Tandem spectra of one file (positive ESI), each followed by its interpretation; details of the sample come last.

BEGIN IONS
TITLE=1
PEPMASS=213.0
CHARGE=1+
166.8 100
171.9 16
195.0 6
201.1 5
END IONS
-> Likely inorganic or metal-containing ion. Estimated probability 0.65. It comes off at 9.6 min. Collision energy 35.

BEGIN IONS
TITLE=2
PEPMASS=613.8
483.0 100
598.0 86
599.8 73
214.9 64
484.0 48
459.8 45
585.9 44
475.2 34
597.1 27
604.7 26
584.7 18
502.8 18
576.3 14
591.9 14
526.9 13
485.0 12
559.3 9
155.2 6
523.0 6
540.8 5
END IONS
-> Likely inorganic or metal-containing ion. Estimated probability 0.65. It comes off at 10.0 min. Collision energy 35.

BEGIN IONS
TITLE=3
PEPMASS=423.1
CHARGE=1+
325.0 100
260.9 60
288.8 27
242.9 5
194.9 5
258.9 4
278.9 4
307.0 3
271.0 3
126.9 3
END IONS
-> Likely inorganic or metal-containing ion. Estimated probability 0.65. It comes off at 12.1 min. Collision energy 35.

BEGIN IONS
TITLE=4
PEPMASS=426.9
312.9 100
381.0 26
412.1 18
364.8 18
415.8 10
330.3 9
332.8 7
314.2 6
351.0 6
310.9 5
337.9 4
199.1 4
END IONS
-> Likely inorganic or metal-containing ion. Estimated probability 0.65. It comes off at 9.7 min. Collision energy 35.

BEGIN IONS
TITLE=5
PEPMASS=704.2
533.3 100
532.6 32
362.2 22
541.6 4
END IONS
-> Likely multiply charged ion. This ion alone may not settle the call. Estimated probability 0.90. It comes off at 12.6 min. Collision energy 35.

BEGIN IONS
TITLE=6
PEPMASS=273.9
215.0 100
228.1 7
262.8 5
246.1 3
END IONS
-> Likely inorganic or metal-containing ion. Estimated probability 0.65. It comes off at 9.9 min. Collision energy 35.

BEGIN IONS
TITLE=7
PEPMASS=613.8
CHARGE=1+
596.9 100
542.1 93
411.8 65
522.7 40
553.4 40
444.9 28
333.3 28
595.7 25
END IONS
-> Likely inorganic or metal-containing ion. Estimated probability 0.65. It comes off at 67.8 min. Collision energy 35.

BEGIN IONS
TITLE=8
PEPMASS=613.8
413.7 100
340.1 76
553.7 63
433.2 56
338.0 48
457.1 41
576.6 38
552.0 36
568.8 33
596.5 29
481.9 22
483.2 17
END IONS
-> Likely inorganic or metal-containing ion. Estimated probability 0.65. It comes off at 63.2 min. Collision energy 35.

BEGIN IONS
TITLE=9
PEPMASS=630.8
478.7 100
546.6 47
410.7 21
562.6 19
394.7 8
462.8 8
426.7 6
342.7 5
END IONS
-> Likely inorganic or metal-containing ion. Estimated probability 0.65. It comes off at 10.7 min. Collision energy 35.

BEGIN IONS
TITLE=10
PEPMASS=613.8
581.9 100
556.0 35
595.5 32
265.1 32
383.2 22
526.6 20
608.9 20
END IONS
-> Likely inorganic or metal-containing ion. Estimated probability 0.65. It comes off at 69.4 min. Collision energy 35.

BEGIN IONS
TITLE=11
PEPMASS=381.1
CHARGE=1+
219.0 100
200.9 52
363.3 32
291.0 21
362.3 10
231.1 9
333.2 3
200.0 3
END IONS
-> Likely inorganic or metal-containing ion. This scan alone may not settle the call. Estimated probability 0.78. It comes off at 12.4 min. Collision energy 35.

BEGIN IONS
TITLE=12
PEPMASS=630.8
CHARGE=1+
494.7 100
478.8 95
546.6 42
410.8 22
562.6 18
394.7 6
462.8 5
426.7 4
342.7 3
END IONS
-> Likely inorganic or metal-containing ion. Estimated probability 0.65. It comes off at 10.8 min. Collision energy 35.

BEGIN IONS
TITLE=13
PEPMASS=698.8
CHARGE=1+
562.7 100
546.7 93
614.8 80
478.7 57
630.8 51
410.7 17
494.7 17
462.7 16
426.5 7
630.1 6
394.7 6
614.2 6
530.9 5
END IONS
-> Likely inorganic or metal-containing ion. Estimated probability 0.65. It comes off at 10.6 min. Collision energy 35.

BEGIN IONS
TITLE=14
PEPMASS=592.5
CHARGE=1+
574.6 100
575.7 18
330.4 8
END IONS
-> Likely inorganic or metal-containing ion. Estimated probability 0.65. It comes off at 101.2 min. Collision energy 35.

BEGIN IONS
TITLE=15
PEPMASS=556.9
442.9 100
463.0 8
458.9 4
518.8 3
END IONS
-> Likely inorganic or metal-containing ion. Estimated probability 0.65. It comes off at 9.6 min. Collision energy 35.

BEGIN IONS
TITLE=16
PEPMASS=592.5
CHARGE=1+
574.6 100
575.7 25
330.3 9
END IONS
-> Likely inorganic or metal-containing ion. This scan alone may not settle the call. Estimated probability 0.78. It comes off at 101.1 min. Collision energy 35.

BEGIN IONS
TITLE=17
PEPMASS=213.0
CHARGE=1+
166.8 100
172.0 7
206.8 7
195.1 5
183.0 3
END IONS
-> Likely inorganic or metal-containing ion. Estimated probability 0.65. It comes off at 10.0 min. Collision energy 35.

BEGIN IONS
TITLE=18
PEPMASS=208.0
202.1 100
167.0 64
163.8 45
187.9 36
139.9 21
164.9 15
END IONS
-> Likely inorganic or metal-containing ion. Estimated probability 0.65. It comes off at 9.6 min. Collision energy 35.

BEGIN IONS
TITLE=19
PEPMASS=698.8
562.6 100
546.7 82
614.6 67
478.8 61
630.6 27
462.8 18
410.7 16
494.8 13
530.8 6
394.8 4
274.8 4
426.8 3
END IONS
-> Likely inorganic or metal-containing ion. Estimated probability 0.65. It comes off at 10.8 min. Collision energy 35.

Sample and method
Listed for the study as a whole: food metagenome, blank sample
Mass spectrometer: LTQ-FT (Thermo Fisher Scientific)
This injection: food: Lactic acid bacteria beverages; organism: food metagenome
Title: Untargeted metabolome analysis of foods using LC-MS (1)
